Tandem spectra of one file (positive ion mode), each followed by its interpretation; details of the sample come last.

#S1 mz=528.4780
528.479 100 precursor
429.372 12 C29H49O2+ (loss of C6H13N)
165.091 42 C10H13O2+
100.112 14 C6H14N+
85.105 1
-> Best ion formula, uncertain: C35H62NO2+. Class: Prenol lipids. (p = 0.75). RT 533 s.

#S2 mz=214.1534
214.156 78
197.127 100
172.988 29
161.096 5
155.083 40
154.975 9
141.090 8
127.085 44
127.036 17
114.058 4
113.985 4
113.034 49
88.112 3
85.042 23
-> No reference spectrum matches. No confident formula. Precursor loses NH3 to 197.127. By mass alone: 113.034 C4H5N2O2+. RT 510 s.

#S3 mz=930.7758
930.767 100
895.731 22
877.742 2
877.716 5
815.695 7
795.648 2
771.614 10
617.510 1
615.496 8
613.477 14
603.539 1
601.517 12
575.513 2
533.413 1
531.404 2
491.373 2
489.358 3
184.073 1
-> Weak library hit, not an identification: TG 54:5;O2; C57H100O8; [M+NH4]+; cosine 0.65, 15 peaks. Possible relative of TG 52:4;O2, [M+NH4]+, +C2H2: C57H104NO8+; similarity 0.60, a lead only. No confident formula. RT 514 s.

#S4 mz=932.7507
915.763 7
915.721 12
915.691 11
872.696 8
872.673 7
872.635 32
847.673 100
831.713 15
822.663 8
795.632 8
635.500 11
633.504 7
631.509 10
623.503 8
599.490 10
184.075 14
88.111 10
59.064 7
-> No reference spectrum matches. No confident formula. Precursor loses NH3 to 915.721. By mass alone: 88.111 C5H14N+. RT 580 s.

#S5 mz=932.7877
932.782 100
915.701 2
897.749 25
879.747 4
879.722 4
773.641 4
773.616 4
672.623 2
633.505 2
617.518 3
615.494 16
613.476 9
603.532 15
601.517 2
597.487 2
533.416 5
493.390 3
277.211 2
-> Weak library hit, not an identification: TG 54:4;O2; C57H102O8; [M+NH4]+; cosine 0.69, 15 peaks. No confident formula. Precursor loses H2O + NH3 to 897.749. RT 532 s.

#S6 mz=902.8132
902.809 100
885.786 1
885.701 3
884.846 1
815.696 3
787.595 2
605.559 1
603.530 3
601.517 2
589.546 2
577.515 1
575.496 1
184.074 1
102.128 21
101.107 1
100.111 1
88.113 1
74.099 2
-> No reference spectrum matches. No confident formula. By mass alone: 102.128 C6H16N+, 88.113 C5H14N+. RT 596 s.

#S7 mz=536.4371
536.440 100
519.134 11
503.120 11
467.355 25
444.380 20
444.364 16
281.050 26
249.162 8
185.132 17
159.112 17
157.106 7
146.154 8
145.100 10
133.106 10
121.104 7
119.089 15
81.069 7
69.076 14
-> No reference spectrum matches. No confident formula. By mass alone: 146.154 C8H20NO+, 81.069 C6H9+. RT 563 s.

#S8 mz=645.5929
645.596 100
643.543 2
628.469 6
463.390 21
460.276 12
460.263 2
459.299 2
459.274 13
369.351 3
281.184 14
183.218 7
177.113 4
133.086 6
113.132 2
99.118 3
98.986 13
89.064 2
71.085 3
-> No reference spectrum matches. No confident formula. By mass alone: 113.132 C8H17+, 99.118 C7H15+, 71.085 C5H11+. RT 548 s.

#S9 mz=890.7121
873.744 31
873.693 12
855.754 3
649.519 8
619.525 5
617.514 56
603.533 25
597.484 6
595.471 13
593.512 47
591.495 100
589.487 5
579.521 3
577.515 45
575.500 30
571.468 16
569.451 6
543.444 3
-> Best ion formula, uncertain: C57H94NO6+. RT 568 s.

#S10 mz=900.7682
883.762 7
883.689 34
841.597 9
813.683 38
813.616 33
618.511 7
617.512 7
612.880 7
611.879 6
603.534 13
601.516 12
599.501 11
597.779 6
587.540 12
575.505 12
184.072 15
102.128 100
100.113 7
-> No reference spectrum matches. No confident formula. By mass alone: 102.128 C6H16N+, 100.113 C6H14N+. RT 583 s.

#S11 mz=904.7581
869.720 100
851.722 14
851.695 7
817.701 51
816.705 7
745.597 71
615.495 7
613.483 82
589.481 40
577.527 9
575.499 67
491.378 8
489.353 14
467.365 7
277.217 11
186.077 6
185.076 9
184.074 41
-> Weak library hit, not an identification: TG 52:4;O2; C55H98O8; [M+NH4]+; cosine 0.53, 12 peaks. No confident formula. Precursor loses H2O + NH3 to 869.720. RT 509 s.

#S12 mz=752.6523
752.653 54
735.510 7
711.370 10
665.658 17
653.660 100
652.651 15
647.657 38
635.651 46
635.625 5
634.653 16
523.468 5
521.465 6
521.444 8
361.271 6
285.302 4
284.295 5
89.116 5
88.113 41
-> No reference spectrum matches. Ranked ion formulas (unconfirmed): C49H86NO4+, score 0.48. By mass alone: 88.113 C5H14N+. RT 542 s.

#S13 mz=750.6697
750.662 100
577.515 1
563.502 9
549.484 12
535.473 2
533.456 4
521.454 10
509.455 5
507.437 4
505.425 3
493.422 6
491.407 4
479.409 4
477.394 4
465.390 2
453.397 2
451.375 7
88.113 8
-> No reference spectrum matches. Ranked ion formulas (unconfirmed): C45H88N3O5+, score 0.13. RT 566 s.

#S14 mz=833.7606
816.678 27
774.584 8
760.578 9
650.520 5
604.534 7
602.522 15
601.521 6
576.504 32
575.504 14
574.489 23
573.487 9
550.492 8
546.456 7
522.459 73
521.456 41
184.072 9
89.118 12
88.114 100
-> Best ion formula, uncertain: C53H101O6+. RT 560 s.

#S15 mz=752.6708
735.638 8
635.642 12
633.630 20
632.649 8
611.525 22 C37H71O6+
549.503 13
549.483 15
521.456 40 C33H61O4+
521.439 13
493.420 29
479.373 9
465.404 9
455.369 10
392.288 20
361.276 26 C23H37O3+
103.087 8
88.113 100
59.063 11
-> Best ion formula, uncertain: C46H90NO6+. A better scan would help confirm this. (p = 0.82). RT 529 s.

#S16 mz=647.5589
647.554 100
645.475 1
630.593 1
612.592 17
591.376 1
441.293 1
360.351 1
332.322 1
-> Best ion formula, uncertain: C39H76NaO5+. RT 531 s.

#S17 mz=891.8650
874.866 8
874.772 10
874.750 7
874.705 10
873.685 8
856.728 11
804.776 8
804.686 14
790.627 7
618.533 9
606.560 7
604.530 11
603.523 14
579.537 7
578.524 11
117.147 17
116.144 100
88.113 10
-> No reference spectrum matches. No confident formula. By mass alone: 88.113 C5H14N+. RT 588 s.

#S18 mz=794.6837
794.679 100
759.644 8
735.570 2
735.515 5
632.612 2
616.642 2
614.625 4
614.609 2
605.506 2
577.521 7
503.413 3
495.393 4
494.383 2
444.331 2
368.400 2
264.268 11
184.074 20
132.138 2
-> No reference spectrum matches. No confident formula. Precursor loses H2O + NH3 to 759.644. By mass alone: 132.138 C7H18NO+. RT 503 s.

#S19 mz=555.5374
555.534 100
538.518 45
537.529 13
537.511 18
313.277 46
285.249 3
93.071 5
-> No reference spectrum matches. No confident formula. Precursor loses H2O to 537.529. By mass alone: 93.071 C7H9+. RT 502 s.

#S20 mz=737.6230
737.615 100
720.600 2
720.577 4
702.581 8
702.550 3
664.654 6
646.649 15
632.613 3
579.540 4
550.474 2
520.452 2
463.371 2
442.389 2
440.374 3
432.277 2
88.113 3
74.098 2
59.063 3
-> Best ion formula, uncertain: C47H81N2O4+. Another ion of the same compound would help confirm this. RT 542 s.

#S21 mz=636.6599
636.663 100 precursor
634.500 1
619.651 4
619.626 3
618.652 29 C42H84NO+ (loss of H2O)
601.606 1
601.537 2
562.588 1
368.388 9 C24H50NO+
339.284 1
286.309 3
268.300 20 C18H38N+
268.188 2
267.193 2
88.114 2
-> Tentatively N-[(2S,3R)-3-hydroxyoctadecan-2-yl]tetracosanamide, CCCCCCCCCCCCCCCCCCCCCCCC(=O)NC(C)C(O)CCCCCCCCCCCCCCC or a related isomer (C42H85NO2, [M+H]+). (p = 0.51). RT 558 s.
Structure candidates for C42H85NO2 [M+H]+, most likely first: 51% N-[(2S,3R)-3-hydroxyoctadecan-2-yl]tetracosanamide, CCCCCCCCCCCCCCCCCCCCCCCC(=O)NC(C)C(O)CCCCCCCCCCCCCCC; 5% N-(1-hydroxyoctadecan-2-yl)tetracosanamide, CCCCCCCCCCCCCCCCCCCCCCCC(=O)NC(CO)CCCCCCCCCCCCCCCC; 44% other

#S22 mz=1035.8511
1035.863 26
1018.817 100 C61H113NO8P+ (loss of NH3)
940.545 3
840.685 2
837.684 4 C49H94N2O6P+
833.653 2
786.600 2
750.553 5
750.526 4
739.596 5
722.492 3
672.638 5
645.543 3
639.566 4
611.538 44
385.206 3
310.309 61 C20H40NO+
282.278 14 C18H36NO+
-> Best ion formula, uncertain: C61H116N2O8P+. (p = 0.64). RT 535 s.

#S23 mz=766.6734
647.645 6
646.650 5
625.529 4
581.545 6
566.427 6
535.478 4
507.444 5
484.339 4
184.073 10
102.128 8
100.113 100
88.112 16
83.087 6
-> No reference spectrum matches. No confident formula. By mass alone: 102.128 C6H16N+, 100.113 C6H14N+, 88.112 C5H14N+. RT 542 s.

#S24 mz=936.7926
919.734 25
901.731 2
637.481 4
625.516 100 C41H69O4+
623.500 14 C41H67O4+
615.498 11 C39H67O5+
601.514 17
575.507 2
339.287 7 C21H39O3+
88.113 15
-> C60H106NO6+; most likely C60H102O6 as [M+NH4]+. No structure assigned. (p = 0.81). RT 580 s.

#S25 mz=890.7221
890.735 100
873.748 14
855.734 2
649.516 5 C43H69O4+
617.510 11
603.532 4 C39H71O4+
601.520 4 C39H69O4+
599.502 3 C39H67O4+
591.493 9
589.478 4
579.533 3 C37H71O4+
577.516 14 C37H69O4+
575.503 6 C37H67O4+
573.485 2 C37H65O4+
571.471 4 C37H63O4+
569.460 3 C40H59NO+•
545.454 9 C35H61O4+
339.289 2 C21H39O3+
-> Composition C57H96NO6+; not identified further. Class: Glycerolipids. (p = 0.96). RT 580 s.

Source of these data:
Organism: Homo sapiens
Clinical group: Sudden Infant Death Syndrome
Method: positive mode
Material: postmortem serum
Project: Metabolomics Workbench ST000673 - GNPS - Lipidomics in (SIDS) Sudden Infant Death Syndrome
